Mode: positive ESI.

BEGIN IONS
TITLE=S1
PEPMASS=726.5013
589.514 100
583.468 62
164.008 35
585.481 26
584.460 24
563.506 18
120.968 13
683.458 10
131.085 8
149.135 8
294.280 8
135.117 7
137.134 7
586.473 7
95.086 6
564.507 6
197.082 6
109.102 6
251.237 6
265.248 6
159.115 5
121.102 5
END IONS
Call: Ion formula probably C40H73NO8P+. (p = 0.65). RT = 533 s.
Annotated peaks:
  m/z 683.458 C38H68O8P+ (C2H5N lost)
  m/z 294.280 C19H36NO+
  m/z 251.237 C17H31O+
  m/z 197.082 C10H13O4+
  m/z 135.117 C10H15+
  m/z 131.085 C10H11+
  m/z 121.102 C9H13+
  m/z 120.968 C2H2O4P+
  m/z 95.086 C7H11+

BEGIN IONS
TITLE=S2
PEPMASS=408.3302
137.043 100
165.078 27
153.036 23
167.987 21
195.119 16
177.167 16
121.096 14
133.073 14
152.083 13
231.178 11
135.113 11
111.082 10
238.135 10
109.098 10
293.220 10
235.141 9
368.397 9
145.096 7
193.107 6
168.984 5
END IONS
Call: Fragments with one fitting formula: 145.096 C6H13N2O2+, 121.096 C4H13N2O2+. Formula: undetermined. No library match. RT = 545 s

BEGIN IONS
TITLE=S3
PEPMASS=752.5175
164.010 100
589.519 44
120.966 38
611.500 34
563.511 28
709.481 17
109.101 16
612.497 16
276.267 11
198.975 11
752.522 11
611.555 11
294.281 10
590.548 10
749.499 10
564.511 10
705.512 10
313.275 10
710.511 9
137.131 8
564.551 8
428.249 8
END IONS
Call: Ion formula probably C40H76NNaO8P+. RT = 547 s.
Annotated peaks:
  m/z 752.522 C40H76NNaO8P+ precursor
  m/z 709.481 C38H71NaO8P+ (C2H5N lost)
  m/z 564.551 C38H71NNa+
  m/z 428.249 C20H40NNaO5P+
  m/z 313.275 C19H37O3+
  m/z 137.131 C10H17+
  m/z 109.101 C8H13+

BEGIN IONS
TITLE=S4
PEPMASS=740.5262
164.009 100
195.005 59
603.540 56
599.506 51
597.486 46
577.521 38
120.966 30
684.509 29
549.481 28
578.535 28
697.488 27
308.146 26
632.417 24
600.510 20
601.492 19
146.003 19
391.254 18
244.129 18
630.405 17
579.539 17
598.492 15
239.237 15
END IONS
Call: Ion formula probably C41H75NO8P+. A better scan would help confirm this. (p = 0.74). RT = 564 s.
Annotated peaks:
  m/z 601.492 C35H70O5P+
  m/z 599.506 C39H67O4+
  m/z 598.492 C35H69NO4P+
  m/z 244.129 C8H23NO5P+
  m/z 239.237 C16H31O+
  m/z 195.005 C5H8O6P+
  m/z 164.009 C4H7NO4P+

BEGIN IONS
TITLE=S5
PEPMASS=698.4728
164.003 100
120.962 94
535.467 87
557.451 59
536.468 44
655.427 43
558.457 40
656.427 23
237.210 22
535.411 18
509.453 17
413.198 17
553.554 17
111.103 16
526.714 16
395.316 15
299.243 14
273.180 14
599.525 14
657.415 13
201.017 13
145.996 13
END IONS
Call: Likely formula C36H70NO8P ([M+Na]+, ion C36H70NNaO8P+). (p = 0.79). RT = 579 s.
Annotated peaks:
  m/z 656.427 C33H64NNaO8P+ (C3H6 lost)
  m/z 655.427 C34H65NaO8P+ (C2H5N lost)
  m/z 558.457 C30H66NNaO4P+
  m/z 557.451 C34H62NaO4+
  m/z 395.316 C24H43O4+
  m/z 273.180 C16H26NaO2+
  m/z 145.996 C2H6NNaO3P+

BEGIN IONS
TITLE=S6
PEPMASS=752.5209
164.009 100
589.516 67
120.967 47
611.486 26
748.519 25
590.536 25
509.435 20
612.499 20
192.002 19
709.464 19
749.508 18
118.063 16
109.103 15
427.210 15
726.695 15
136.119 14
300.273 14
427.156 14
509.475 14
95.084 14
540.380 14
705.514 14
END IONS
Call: Ion formula probably C40H76NNaO8P+. RT = 584 s.
Annotated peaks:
  m/z 192.002 C3H8NNaO5P+
  m/z 118.063 C6H9NNa+
  m/z 95.084 C7H11+

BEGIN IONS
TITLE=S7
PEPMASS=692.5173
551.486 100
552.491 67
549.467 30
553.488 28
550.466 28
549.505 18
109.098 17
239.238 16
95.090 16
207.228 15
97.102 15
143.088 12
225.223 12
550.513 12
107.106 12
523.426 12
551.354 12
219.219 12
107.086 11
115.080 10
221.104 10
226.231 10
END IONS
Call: Ion formula probably C37H75NO8P+. A better scan would help confirm this. (p = 0.74). RT = 585 s.
Annotated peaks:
  m/z 239.238 C16H31O+
  m/z 107.086 C8H11+
  m/z 97.102 C7H13+

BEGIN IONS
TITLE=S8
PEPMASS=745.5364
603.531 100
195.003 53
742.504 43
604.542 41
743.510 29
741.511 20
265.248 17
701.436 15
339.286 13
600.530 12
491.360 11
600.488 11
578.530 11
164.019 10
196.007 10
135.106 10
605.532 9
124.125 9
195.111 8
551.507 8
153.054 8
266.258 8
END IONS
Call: Likely formula C41H77O9P ([M+H]+, ion C41H78O9P+). (p = 0.84). RT = 585 s.
Ranked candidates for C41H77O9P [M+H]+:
  CCCCCCCCC=CCCCCCCCC(=O)OCC(COP(=O)(O)OCCO)OC(=O)CCCCCCCC=CCCCCCCCC 0.38
  CCCCCCCCC=CCCCCCCCC(=O)OCC(COP(=O)(O)C(O)CO)OC(=O)CCCCCCCC=CCCCCCCCC 0.30
  other 0.32
Annotated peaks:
  m/z 603.531 C39H71O4+
  m/z 339.286 C21H39O3+
  m/z 195.003 C5H8O6P+
  m/z 153.054 C8H9O3+

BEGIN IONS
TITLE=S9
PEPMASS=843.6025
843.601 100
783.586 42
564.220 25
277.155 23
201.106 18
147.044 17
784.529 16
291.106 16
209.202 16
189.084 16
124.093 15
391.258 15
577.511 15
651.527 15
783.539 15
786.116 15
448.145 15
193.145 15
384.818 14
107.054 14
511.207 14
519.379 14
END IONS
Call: Precursor loses C3H9N to 784.529, C2H4O2 to 783.586. Formula: undetermined. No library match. RT = 593 s

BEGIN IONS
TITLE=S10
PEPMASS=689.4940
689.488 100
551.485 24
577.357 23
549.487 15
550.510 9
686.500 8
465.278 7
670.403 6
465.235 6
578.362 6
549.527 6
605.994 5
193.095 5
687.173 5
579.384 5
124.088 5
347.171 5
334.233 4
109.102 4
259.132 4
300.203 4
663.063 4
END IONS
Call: Fragments with one fitting formula: 109.102 C8H13+. Formula: undetermined. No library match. RT = 597 s

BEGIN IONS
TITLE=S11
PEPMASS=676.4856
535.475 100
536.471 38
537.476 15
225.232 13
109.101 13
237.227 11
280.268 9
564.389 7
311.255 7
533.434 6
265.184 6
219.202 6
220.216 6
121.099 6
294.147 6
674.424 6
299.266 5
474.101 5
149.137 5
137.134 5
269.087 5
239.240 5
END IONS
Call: Ion formula probably C36H71NO8P+. (p = 0.75). RT = 609 s.
Annotated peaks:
  m/z 535.475 C34H63O4+
  m/z 533.434 C30H62O5P+
  m/z 109.101 C8H13+

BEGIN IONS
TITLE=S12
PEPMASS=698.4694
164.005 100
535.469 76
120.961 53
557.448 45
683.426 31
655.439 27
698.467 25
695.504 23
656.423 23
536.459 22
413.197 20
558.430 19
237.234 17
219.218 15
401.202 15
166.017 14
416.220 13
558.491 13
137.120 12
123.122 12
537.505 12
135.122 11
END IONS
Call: Ion formula probably C36H70NNaO8P+. RT = 610 s

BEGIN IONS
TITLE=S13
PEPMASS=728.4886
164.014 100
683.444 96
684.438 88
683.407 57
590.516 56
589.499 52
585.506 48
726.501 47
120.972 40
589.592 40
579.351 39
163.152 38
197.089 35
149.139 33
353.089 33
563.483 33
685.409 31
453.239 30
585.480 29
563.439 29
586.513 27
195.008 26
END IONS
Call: Fragments with one fitting formula: 149.139 C5H17N4O+. Formula: undetermined. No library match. RT = 613 s

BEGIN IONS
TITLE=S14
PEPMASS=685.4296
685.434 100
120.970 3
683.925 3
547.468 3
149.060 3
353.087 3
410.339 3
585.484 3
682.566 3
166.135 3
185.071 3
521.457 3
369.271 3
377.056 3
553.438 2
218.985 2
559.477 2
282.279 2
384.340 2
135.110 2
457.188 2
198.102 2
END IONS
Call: Ion formula probably C42H63NaO4P+. Another ion of the same compound would help confirm this. RT = 620 s

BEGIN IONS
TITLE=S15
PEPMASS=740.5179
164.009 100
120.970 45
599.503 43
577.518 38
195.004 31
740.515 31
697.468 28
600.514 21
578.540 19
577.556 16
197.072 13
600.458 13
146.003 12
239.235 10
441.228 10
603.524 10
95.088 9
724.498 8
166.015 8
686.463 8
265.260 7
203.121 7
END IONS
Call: Likely formula C39H76NO8P ([M+Na]+, ion C39H76NNaO8P+). Likely class: Glycerophospholipids. (p = 0.75). RT = 628 s.
Annotated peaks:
  m/z 740.515 C39H76NNaO8P+ precursor
  m/z 239.235 C16H31O+

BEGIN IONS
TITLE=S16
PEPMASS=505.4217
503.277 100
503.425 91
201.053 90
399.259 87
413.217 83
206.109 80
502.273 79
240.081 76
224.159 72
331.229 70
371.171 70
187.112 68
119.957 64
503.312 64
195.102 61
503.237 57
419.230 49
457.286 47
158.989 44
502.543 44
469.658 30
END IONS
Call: Ion formula probably C32H57O4+. May be an in-source fragment. RT = 640 s

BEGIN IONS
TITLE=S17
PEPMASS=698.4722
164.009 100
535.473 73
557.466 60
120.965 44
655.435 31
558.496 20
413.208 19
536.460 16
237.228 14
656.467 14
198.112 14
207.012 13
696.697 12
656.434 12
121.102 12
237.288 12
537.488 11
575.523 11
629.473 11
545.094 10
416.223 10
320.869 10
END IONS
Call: Probably PE 31:1, C36H70NO8P, as [M+Na]+. (p = 0.82). RT = 642 s.
Annotated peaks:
  m/z 656.467 C36H67NO7P+ (H3NaO lost)
  m/z 655.435 C34H65NaO8P+ (C2H5N lost)
  m/z 413.208 C19H35NaO6P+
  m/z 198.112 C10H16NO3+
  m/z 164.009 C2H8NNaO4P+
  m/z 121.102 C9H13+

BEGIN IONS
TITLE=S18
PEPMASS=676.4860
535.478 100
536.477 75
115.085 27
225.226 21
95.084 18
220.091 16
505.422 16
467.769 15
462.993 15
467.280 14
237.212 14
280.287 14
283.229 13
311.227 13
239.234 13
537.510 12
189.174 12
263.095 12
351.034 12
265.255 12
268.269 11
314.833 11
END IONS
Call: Ion formula probably C36H71NO8P+. RT = 642 s

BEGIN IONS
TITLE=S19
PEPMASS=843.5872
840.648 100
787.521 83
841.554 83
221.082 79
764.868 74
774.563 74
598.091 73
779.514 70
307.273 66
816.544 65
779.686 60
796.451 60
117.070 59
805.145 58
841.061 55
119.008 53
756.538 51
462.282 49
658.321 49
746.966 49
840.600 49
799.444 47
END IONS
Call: Precursor loses C4H8 to 787.521. Fragments with one fitting formula: 117.070 C9H9+. Formula: undetermined. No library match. RT = 643 s

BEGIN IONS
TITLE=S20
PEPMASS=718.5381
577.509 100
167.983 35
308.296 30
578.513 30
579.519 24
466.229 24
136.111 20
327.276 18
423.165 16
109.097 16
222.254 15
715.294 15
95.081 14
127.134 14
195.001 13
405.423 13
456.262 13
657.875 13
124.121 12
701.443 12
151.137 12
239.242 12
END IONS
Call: Probably PE 34:1, C39H76NO8P, as [M+H]+. RT = 656 s

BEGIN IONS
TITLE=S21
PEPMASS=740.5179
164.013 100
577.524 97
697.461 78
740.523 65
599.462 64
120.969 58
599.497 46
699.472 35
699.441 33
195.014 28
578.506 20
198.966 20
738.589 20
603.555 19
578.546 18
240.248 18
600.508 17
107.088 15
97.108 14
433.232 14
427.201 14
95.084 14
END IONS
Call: Tentatively the lipid PE 34:1 (C39H76NO8P, [M+Na]+). (p = 0.65). RT = 660 s.
Annotated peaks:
  m/z 740.523 C39H76NNaO8P+ precursor
  m/z 599.497 C37H68NaO4+
  m/z 120.969 C2H2O4P+

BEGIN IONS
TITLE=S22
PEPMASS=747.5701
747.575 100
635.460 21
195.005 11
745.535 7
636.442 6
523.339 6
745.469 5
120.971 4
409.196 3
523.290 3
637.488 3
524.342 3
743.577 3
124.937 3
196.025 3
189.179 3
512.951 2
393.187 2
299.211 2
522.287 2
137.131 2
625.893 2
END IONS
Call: Formula: undetermined. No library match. RT = 668 s

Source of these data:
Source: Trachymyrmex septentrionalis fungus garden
Mass spectrometer: maXis
Run details: method: C18 UHPLC, maXis Q-TOF ESI; extract: DCM:MeOH 2:1; material: fungus garden
Study: 20180213 NSF FGA metadata MassIVE
